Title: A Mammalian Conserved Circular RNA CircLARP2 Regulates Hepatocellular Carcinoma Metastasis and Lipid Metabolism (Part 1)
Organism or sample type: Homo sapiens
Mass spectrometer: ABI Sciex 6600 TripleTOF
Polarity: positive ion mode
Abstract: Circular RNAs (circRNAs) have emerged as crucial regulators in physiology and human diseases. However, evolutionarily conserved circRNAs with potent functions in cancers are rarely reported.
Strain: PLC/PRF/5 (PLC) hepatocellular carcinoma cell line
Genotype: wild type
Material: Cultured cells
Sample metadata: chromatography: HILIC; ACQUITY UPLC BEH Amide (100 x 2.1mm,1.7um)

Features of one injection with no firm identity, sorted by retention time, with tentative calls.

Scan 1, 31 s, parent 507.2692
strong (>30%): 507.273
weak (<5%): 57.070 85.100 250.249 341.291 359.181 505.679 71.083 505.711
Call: Composition C29H40NaO6+; not identified further. This ion alone may not settle the call.

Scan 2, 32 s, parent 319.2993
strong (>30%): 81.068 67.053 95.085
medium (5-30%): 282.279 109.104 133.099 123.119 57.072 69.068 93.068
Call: Composition C22H39O+; not identified further. This ion alone may not settle the call. Some main peaks are unassigned, so the spectrum may be mixed.

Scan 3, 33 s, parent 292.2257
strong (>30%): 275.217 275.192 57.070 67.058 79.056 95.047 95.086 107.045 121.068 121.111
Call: By mass alone: 95.086 C7H11+, 57.070 C4H9+.
